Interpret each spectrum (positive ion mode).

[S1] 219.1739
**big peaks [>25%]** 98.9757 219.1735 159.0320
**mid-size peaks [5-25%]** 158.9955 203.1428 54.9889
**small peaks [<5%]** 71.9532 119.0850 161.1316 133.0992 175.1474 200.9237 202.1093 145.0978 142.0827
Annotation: Tentative composition C15H23O+. The call may need more than this one scan. Some main peaks are unassigned, so the spectrum may be mixed. RT = 12.5 min

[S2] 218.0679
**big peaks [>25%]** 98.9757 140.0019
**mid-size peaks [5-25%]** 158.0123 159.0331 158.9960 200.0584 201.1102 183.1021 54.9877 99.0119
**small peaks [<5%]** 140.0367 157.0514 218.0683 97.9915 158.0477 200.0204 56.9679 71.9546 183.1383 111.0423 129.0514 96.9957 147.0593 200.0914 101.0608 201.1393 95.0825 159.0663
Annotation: Likely calcium adduct ion: CaC7H16NO4+. Confidence 0.62. RT = 18.1 min

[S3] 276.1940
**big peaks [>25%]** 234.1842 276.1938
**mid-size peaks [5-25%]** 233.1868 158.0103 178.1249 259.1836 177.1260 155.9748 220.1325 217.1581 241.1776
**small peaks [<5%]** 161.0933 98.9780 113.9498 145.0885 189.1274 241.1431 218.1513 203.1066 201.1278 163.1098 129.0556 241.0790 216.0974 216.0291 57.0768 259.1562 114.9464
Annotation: Precursor loses C2H2O to 234.1842. Candidate ion formulas, none certain: C17H26NO2+ (45% of fragment height). RT = 13.5 min

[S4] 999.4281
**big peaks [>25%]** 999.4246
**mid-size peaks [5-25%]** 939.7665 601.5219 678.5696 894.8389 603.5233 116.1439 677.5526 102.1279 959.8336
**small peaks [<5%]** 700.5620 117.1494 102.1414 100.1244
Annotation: Small ions: 116.1439 C7H18N+, 102.1279 C6H16N+. RT = 10.5 min

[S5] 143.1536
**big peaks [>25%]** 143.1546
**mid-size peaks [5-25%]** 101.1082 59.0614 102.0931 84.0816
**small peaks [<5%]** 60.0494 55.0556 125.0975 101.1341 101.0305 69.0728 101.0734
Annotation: Tentative composition C8H19N2+. The call may need more than this one scan. RT = 9.8 min

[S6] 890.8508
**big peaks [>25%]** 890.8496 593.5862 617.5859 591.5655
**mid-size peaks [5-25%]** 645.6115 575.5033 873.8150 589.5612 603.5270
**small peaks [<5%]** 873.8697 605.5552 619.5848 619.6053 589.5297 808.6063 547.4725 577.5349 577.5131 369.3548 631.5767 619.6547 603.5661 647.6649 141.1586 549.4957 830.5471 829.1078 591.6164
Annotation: C57H112NO5+; most likely C57H108O5 as [M+NH4]+. No structure assigned. A better scan would help confirm this. Confidence 0.86. RT = 11.3 min.
Peak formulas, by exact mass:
593.5862 C39H77O3+
617.5859 C41H77O3+
890.8496 C57H112NO5+ (precursor)

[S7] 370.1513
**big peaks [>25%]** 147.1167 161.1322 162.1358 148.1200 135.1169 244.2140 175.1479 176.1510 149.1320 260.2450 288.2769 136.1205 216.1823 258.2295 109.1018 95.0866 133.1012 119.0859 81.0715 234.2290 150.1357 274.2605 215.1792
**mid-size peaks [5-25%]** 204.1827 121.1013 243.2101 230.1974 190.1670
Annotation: Small ions: 161.1322 C12H17+, 149.1320 C11H17+, 147.1167 C11H15+, 135.1169 C10H15+, 133.1012 C10H13+, 121.1013 C9H13+, 119.0859 C9H11+, 109.1018 C8H13+. RT = 10.9 min

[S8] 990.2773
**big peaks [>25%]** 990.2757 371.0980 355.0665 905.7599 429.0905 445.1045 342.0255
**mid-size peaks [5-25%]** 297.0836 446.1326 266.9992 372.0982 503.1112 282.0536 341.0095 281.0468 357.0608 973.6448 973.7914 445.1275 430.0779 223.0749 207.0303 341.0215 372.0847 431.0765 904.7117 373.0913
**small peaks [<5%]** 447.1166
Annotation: Reads as siloxane background ion. A better scan would help confirm this. Confidence 0.93. RT = 10.3 min

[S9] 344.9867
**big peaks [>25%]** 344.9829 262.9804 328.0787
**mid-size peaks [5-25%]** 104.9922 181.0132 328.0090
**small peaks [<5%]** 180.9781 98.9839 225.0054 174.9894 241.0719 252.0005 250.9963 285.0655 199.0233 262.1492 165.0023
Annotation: Candidate ion formulas, none certain: C9H11KN2O8P+ (72% of fragment height). RT = 17.8 min

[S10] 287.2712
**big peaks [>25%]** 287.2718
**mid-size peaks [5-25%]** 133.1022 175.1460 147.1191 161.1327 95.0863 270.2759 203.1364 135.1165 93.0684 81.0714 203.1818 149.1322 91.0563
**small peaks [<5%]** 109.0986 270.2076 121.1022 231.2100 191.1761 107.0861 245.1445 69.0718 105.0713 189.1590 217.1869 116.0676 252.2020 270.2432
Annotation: Tentative composition C21H35+. A better scan would help confirm this. RT = 11.0 min

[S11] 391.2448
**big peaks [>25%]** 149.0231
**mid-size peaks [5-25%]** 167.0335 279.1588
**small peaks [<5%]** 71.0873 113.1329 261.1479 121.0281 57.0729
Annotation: Candidate ion formulas, none certain: C23H35O5+ (87% of fragment height). RT = 16.3 min

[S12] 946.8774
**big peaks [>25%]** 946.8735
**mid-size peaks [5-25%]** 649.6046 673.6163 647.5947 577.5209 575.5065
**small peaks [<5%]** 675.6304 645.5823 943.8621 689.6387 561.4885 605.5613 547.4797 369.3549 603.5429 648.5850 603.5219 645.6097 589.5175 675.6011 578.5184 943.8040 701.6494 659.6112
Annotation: Ion formula C60H116NO6+; adduct and structure open. Confidence 1.00. RT = 11.3 min.
Peak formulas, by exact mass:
561.4885 C36H65O4+
577.5209 C37H69O4+
589.5175 C38H69O4+
645.5823 C42H77O4+
647.5947 C42H79O4+
675.6304 C44H83O4+
689.6387 C45H85O4+
946.8735 C60H116NO6+ (precursor)

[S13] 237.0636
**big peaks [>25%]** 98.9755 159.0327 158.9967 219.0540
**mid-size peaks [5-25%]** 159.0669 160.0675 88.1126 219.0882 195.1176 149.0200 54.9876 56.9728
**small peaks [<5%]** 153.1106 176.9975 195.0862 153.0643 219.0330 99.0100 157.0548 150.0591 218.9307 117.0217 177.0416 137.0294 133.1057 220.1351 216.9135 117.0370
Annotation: Reads as metal adduct ion. Confidence 0.56. RT = 18.0 min

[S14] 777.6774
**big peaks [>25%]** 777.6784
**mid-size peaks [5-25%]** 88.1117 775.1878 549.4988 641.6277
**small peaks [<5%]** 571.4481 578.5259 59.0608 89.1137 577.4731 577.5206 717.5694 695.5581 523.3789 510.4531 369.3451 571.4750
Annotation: Small ions: 88.1117 C5H14N+, 59.0608 C2H7N2+. RT = 9.3 min

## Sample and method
Organism listed for the study: Homo sapiens
Title: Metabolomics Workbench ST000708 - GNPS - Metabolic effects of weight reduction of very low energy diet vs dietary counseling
